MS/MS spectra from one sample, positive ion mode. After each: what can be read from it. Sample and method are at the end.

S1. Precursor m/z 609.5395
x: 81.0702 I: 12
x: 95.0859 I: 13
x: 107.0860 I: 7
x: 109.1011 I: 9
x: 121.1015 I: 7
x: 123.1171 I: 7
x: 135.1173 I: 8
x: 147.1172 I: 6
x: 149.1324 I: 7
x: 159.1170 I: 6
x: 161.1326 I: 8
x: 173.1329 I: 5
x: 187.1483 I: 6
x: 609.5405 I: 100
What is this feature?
Small ions: 161.1326 C12H17+, 159.1170 C12H15+, 149.1324 C11H17+, 147.1172 C11H15+, 123.1171 C9H15+, 121.1015 C9H13+, 109.1011 C8H13+, 107.0860 C8H11+, 95.0859 C7H11+, 81.0702 C6H9+. Tentative formulas, best first: C45H69+, score 0.49. It comes off at 16.8 min.

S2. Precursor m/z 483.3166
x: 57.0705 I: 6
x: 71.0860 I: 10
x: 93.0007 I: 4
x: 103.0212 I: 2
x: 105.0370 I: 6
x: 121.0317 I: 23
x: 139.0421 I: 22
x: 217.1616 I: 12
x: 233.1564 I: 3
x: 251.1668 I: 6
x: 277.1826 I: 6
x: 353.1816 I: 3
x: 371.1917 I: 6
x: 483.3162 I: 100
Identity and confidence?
Ion formula probably C24H51O5S2+. Confidence 0.56. It comes off at 17.0 min.
Peaks: 57.0705 C4H9+; 71.0860 C5H11+; 93.0007 C2H5O2S+; 103.0212 C4H7OS+; 105.0370 C4H9OS+; 121.0317 C4H9O2S+; 139.0421 C4H11O3S+; 217.1616 C12H25OS+; 233.1564 C12H25O2S+; 251.1668 C12H27O3S+; 277.1826 C14H29O3S+; 353.1816 C16H33O4S2+; 371.1917 C16H35O5S2+; 483.3162 C24H51O5S2+ precursor
Ranked candidates for C24H50O5S2 [M+H]+: CCCCC(CC)COCCS(=O)CCOCCS(=O)CCOCC(CC)CCCC (in silico) (9%); CCCCCCCCOCCS(=O)CCOCCS(=O)CCOCCCCCCCC (in silico) (3%); not listed (88%)

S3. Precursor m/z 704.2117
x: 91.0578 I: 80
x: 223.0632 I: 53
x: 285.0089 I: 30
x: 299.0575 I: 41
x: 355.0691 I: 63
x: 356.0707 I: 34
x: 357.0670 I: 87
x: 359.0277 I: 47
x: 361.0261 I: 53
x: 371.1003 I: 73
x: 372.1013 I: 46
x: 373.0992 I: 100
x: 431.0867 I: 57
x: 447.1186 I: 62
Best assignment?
No annotation. It comes off at 17.1 min.

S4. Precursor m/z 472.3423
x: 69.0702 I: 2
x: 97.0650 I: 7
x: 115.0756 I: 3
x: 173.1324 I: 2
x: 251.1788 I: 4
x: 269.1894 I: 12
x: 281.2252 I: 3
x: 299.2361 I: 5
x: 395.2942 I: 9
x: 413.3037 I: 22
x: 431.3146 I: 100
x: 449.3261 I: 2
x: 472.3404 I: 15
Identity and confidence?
Ion formula probably C29H46NO4+. Confidence 0.53. It comes off at 17.3 min.
Peaks: 97.0650 C6H9O+; 269.1894 C19H25O+; 299.2361 C21H31O+; 395.2942 C27H39O2+; 413.3037 C27H41O3+; 431.3146 C27H43O4+; 472.3404 C29H46NO4+ precursor

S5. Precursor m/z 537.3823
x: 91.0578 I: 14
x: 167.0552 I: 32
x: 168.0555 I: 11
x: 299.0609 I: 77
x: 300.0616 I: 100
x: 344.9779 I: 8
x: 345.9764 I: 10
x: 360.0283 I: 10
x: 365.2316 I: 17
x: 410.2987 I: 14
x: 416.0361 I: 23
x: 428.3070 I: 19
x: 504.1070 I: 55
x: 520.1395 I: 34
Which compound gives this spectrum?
Likely siloxane background ion. Confidence 0.95. It comes off at 17.4 min.

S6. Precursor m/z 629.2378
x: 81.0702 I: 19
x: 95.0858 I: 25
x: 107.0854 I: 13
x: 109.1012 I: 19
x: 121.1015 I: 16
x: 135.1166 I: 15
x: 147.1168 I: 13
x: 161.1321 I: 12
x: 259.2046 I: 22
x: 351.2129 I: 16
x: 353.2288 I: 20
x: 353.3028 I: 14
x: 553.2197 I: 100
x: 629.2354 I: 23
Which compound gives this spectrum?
Ion formula probably C35H34N4NaO6+. This ion alone may not settle the call. Confidence 0.60. It comes off at 17.6 min.
Peaks: 81.0702 C6H9+; 95.0858 C7H11+; 107.0854 C8H11+; 109.1012 C8H13+; 121.1015 C9H13+; 135.1166 C10H15+; 147.1168 C11H15+; 161.1321 C12H17+; 553.2197 C33H30N4NaO3+; 629.2354 C35H34N4NaO6+ precursor

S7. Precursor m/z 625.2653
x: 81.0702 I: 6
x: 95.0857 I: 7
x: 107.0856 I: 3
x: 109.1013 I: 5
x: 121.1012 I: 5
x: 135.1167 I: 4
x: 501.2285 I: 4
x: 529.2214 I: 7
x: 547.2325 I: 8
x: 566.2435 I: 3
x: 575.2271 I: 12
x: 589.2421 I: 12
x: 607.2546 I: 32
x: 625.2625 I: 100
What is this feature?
Ion formula probably C35H37N4O7+. Confidence 0.66. It comes off at 17.7 min.
Peaks: 81.0702 C6H9+; 95.0857 C7H11+; 107.0856 C8H11+; 109.1013 C8H13+; 121.1012 C9H13+; 135.1167 C10H15+; 501.2285 C32H29N4O2+; 547.2325 C33H31N4O4+; 575.2271 C34H31N4O5+; 607.2546 C35H35N4O6+; 625.2625 C35H37N4O7+ precursor

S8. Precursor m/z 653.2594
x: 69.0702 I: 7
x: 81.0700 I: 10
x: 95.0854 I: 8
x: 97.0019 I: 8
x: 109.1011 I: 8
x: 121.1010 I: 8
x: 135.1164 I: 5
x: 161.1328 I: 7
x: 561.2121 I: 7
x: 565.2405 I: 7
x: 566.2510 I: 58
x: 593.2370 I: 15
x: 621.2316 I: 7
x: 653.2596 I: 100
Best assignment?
Ion formula probably C35H41O12+. Confidence 0.54. It comes off at 17.8 min.
Peaks: 69.0702 C5H9+; 81.0700 C6H9+; 95.0854 C7H11+; 109.1011 C8H13+; 121.1010 C9H13+; 135.1164 C10H15+; 161.1328 C12H17+; 561.2121 C32H33O9+; 566.2510 C32H38O9+•; 593.2370 C33H37O10+; 621.2316 C34H37O11+; 653.2596 C35H41O12+ precursor

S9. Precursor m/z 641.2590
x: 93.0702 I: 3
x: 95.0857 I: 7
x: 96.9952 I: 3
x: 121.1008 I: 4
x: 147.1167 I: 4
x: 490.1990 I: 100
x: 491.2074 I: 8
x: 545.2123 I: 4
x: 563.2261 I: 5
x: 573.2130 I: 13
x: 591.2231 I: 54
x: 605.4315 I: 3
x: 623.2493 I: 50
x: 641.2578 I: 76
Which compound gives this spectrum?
Mass differences fit H2O to 623.2493. Tentative formulas, best first: C34H41O12+, score 0.88; C35H37N4O8+, score 0.11. The first would be C34H40O12 as [M+H]+. Assuming C34H41O12+: fragments: 623.2493 C34H39O11+, 591.2231 C33H35O10+, 573.2130 C33H33O9+, 563.2261 C32H35O9+, 491.2074 C29H31O7+, 95.0857 C7H11+. It comes off at 17.9 min.

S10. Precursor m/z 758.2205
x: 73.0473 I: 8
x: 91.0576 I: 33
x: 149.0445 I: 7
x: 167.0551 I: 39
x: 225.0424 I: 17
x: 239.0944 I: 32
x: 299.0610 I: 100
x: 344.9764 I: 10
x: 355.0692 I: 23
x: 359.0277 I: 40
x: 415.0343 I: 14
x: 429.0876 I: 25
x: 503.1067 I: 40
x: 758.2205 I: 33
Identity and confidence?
Likely siloxane background ion. Confidence 0.95. It comes off at 18.0 min.

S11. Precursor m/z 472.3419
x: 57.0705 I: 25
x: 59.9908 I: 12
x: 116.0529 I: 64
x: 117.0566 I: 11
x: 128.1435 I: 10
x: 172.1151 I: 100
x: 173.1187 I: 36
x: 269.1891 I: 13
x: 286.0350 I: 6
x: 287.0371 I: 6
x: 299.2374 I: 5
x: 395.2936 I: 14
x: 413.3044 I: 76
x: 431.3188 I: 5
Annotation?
Composition C29H46NO4+; not identified further. This ion alone may not settle the call. It comes off at 18.0 min.

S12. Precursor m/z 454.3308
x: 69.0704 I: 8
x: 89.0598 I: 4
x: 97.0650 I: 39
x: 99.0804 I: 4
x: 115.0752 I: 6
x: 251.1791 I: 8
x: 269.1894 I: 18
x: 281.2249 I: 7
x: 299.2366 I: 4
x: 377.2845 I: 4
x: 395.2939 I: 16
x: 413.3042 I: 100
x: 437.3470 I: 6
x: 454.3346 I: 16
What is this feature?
Ion formula probably C29H44NO3+. Confidence 0.81. It comes off at 18.0 min.
Peaks: 69.0704 C5H9+; 97.0650 C6H9O+; 115.0752 C6H11O2+; 251.1791 C19H23+; 269.1894 C19H25O+; 299.2366 C21H31O+; 395.2939 C27H39O2+; 413.3042 C27H41O3+; 454.3346 C29H44NO3+ precursor

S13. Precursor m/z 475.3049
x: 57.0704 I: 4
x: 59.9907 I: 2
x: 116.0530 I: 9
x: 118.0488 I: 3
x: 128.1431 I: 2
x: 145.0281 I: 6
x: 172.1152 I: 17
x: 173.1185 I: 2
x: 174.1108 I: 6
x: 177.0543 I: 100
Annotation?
Ion formula probably C28H43O6+. Confidence 0.78. It comes off at 18.1 min.
Peaks: 145.0281 C9H5O2+; 177.0543 C10H9O3+
Ranked candidates for C28H42O6 [M+H]+: COc1cc(C=CC(=O)OCCCCCCCCC=CCCCCCCCC(=O)O)ccc1O (29%); COC(=O)C=CCCCCCCCCCCCCCCOC(=O)C=Cc1ccc(O)c(OC)c1 (15%); not listed (56%)

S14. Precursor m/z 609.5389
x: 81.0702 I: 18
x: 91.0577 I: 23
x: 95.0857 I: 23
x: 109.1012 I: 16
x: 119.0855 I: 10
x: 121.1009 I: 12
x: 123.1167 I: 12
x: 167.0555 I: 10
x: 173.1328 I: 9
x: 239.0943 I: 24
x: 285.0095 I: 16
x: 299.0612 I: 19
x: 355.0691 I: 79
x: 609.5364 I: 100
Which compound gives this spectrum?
Small ions: 173.1328 C13H17+, 123.1167 C9H15+, 121.1009 C9H13+, 119.0855 C9H11+, 109.1012 C8H13+, 95.0857 C7H11+, 81.0702 C6H9+. It comes off at 18.4 min.

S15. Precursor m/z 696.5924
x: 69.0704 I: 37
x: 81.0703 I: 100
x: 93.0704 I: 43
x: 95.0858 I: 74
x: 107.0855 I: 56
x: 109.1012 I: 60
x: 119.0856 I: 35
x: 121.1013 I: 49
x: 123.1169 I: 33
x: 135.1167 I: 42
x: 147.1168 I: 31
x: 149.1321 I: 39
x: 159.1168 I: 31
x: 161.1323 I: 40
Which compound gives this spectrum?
Tentative formulas, best first: C45H78NO4+, score 0.86. The first would be C45H74O4 as [M+NH4]+. Assuming C45H78NO4+: fragment formulas: 161.1323 C12H17+, 159.1168 C12H15+, 149.1321 C11H17+, 147.1168 C11H15+, 135.1167 C10H15+, 123.1169 C9H15+, 121.1013 C9H13+, 119.0856 C9H11+, 109.1012 C8H13+, 107.0855 C8H11+, 95.0858 C7H11+, 93.0704 C7H9+, 81.0703 C6H9+, 69.0704 C5H9+. It comes off at 18.4 min.

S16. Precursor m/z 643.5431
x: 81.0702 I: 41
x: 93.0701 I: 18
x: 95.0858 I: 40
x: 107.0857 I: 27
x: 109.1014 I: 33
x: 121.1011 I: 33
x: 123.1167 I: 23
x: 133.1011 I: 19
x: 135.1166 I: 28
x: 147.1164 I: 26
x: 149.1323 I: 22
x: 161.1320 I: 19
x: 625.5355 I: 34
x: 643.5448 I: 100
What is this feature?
Tentative formulas, best first: C45H71O2+, score 0.90. Assuming C45H71O2+: fragments: 625.5355 C45H69O+, 161.1320 C12H17+, 149.1323 C11H17+, 147.1164 C11H15+, 135.1166 C10H15+, 133.1011 C10H13+, 123.1167 C9H15+, 121.1011 C9H13+, 109.1014 C8H13+, 107.0857 C8H11+, 95.0858 C7H11+, 93.0701 C7H9+, 81.0702 C6H9+. It comes off at 18.6 min.

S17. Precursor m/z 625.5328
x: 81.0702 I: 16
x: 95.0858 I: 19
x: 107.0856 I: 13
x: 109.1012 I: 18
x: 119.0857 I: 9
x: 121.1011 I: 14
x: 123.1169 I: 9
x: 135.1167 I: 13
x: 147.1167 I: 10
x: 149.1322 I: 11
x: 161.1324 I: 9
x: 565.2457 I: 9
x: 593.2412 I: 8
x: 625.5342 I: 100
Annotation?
Ion formula probably C45H69O+. Confidence 0.58. It comes off at 18.8 min.
Peaks: 81.0702 C6H9+; 95.0858 C7H11+; 107.0856 C8H11+; 109.1012 C8H13+; 119.0857 C9H11+; 121.1011 C9H13+; 123.1169 C9H15+; 135.1167 C10H15+; 147.1167 C11H15+; 149.1322 C11H17+; 161.1324 C12H17+; 625.5342 C45H69O+ precursor

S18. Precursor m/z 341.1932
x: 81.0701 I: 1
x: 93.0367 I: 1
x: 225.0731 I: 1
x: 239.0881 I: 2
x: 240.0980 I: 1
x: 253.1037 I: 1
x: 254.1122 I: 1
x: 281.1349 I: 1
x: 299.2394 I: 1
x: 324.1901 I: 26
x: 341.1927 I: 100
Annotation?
Tentative formulas, best first: C22H29OS+, score 0.36; C16H30NaO6+, score 0.23. It comes off at 18.8 min.

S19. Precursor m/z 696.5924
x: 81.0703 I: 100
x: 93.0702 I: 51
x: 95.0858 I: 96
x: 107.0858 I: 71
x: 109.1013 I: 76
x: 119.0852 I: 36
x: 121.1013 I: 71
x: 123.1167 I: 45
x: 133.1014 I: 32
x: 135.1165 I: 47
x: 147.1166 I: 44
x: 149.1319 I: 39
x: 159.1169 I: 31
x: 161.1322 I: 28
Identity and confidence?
Tentative formulas, best first: C45H78NO4+, score 0.89. The first would be C45H74O4 as [M+NH4]+. Assuming C45H78NO4+: main product ions: 161.1322 C12H17+, 159.1169 C12H15+, 149.1319 C11H17+, 147.1166 C11H15+, 135.1165 C10H15+, 133.1014 C10H13+, 123.1167 C9H15+, 121.1013 C9H13+, 119.0852 C9H11+, 109.1013 C8H13+, 107.0858 C8H11+, 95.0858 C7H11+, 93.0702 C7H9+, 81.0703 C6H9+. It comes off at 19.2 min.

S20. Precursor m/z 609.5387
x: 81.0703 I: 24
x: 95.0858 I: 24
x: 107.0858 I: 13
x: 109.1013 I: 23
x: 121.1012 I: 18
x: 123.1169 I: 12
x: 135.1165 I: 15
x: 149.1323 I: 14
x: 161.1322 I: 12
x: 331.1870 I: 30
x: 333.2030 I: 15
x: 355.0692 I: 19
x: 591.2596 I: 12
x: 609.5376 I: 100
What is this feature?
Small ions: 161.1322 C12H17+, 149.1323 C11H17+, 135.1165 C10H15+, 123.1169 C9H15+, 121.1012 C9H13+, 109.1013 C8H13+, 107.0858 C8H11+, 95.0858 C7H11+, 81.0703 C6H9+. It comes off at 19.2 min.

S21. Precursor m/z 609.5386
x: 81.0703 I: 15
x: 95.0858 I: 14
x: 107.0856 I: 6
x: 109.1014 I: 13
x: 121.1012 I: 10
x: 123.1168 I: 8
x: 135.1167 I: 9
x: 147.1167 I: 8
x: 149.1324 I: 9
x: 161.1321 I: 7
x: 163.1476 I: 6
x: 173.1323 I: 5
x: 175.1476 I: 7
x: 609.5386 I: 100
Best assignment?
Tentative formulas, best first: C45H69+, score 0.78. Assuming C45H69+: main product ions: 175.1476 C13H19+, 173.1323 C13H17+, 163.1476 C12H19+, 161.1321 C12H17+, 149.1324 C11H17+, 147.1167 C11H15+, 135.1167 C10H15+, 123.1168 C9H15+, 121.1012 C9H13+, 109.1014 C8H13+, 107.0856 C8H11+, 95.0858 C7H11+, 81.0703 C6H9+. It comes off at 19.6 min.

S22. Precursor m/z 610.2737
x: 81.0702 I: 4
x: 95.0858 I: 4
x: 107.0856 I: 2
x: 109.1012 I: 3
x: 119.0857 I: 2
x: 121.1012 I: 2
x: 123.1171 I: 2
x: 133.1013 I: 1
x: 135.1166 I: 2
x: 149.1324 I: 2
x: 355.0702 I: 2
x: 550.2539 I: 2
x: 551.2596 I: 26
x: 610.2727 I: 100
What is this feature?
Small ions: 149.1324 C11H17+, 135.1166 C10H15+, 133.1013 C10H13+, 123.1171 C9H15+, 121.1012 C9H13+, 119.0857 C9H11+, 109.1012 C8H13+, 107.0856 C8H11+, 95.0858 C7H11+, 81.0702 C6H9+. Tentative formulas, best first: C44H36NO2+, score 0.23. It comes off at 19.7 min.

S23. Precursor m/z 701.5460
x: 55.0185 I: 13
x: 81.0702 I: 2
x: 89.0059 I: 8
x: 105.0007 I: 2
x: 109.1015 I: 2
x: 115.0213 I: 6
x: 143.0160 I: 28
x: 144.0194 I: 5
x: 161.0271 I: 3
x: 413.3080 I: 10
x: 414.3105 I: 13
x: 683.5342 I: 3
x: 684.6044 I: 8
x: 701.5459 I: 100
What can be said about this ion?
Mass differences fit H2O to 683.5342. Small ions: 109.1015 C8H13+, 81.0702 C6H9+. It comes off at 20.1 min.

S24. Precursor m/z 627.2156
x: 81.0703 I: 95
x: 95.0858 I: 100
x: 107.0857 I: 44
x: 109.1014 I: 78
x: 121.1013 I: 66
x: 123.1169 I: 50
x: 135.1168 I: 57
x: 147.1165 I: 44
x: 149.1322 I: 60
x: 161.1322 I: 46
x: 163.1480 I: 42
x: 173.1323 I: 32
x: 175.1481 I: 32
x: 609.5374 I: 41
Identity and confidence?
Small ions: 173.1323 C13H17+, 163.1480 C12H19+, 161.1322 C12H17+, 149.1322 C11H17+, 147.1165 C11H15+, 135.1168 C10H15+, 123.1169 C9H15+, 121.1013 C9H13+, 109.1014 C8H13+, 107.0857 C8H11+, 95.0858 C7H11+, 81.0703 C6H9+. Tentative formulas, best first: C43H31O5+, score 0.15. It comes off at 20.1 min.

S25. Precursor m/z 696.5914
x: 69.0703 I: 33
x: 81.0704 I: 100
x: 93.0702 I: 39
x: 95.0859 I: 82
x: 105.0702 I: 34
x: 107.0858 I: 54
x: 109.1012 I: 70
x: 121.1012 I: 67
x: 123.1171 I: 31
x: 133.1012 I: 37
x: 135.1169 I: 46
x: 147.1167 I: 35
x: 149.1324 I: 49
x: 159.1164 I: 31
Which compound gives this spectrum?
Ion formula probably C45H78NO4+. This ion alone may not settle the call. Confidence 0.71. It comes off at 20.3 min.
Peaks: 69.0703 C5H9+; 81.0704 C6H9+; 93.0702 C7H9+; 95.0859 C7H11+; 105.0702 C8H9+; 107.0858 C8H11+; 109.1012 C8H13+; 121.1012 C9H13+; 123.1171 C9H15+; 133.1012 C10H13+; 135.1169 C10H15+; 147.1167 C11H15+; 149.1324 C11H17+; 159.1164 C12H15+

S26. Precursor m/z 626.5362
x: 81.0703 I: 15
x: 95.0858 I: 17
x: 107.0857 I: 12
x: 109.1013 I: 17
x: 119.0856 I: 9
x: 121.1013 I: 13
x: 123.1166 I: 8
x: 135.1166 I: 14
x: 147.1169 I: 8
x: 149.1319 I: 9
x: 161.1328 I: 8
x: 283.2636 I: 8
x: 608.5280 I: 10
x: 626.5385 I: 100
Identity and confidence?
Small ions: 161.1328 C12H17+, 149.1319 C11H17+, 147.1169 C11H15+, 135.1166 C10H15+, 123.1166 C9H15+, 121.1013 C9H13+, 119.0856 C9H11+, 109.1013 C8H13+, 107.0857 C8H11+, 95.0858 C7H11+, 81.0703 C6H9+. It comes off at 20.5 min.

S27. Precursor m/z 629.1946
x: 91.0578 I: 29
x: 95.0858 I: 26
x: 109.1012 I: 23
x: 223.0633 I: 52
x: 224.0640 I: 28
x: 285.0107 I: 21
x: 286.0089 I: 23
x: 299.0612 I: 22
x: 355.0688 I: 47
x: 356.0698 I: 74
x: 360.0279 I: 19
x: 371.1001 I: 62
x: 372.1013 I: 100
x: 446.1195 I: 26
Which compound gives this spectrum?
Small ions: 109.1012 C8H13+, 95.0858 C7H11+. It comes off at 20.5 min.

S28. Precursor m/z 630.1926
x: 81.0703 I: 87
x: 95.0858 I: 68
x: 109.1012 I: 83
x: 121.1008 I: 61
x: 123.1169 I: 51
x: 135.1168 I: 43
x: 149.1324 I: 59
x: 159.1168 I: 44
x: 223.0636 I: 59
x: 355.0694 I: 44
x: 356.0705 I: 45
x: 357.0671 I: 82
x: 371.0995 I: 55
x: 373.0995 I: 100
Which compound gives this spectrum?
Small ions: 159.1168 C12H15+, 149.1324 C11H17+, 135.1168 C10H15+, 123.1169 C9H15+, 121.1008 C9H13+, 109.1012 C8H13+, 95.0858 C7H11+, 81.0703 C6H9+. It comes off at 20.5 min.

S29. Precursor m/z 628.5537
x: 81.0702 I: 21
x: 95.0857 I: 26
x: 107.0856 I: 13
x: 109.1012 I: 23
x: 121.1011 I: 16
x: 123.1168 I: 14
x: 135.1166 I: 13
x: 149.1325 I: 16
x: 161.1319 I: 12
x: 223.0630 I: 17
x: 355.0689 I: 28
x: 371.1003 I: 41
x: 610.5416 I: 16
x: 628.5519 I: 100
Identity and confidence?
Small ions: 161.1319 C12H17+, 149.1325 C11H17+, 135.1166 C10H15+, 123.1168 C9H15+, 121.1011 C9H13+, 109.1012 C8H13+, 107.0856 C8H11+, 95.0857 C7H11+, 81.0702 C6H9+. It comes off at 20.5 min.

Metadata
Species: Solanum
Acquired on: Q Exactive Plus
Preparation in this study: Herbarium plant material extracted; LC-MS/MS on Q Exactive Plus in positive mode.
Material: herbarium plant specimen
Method: positive mode, Q Exactive Plus
Study: RFA Herbarium Solanum samples 2018
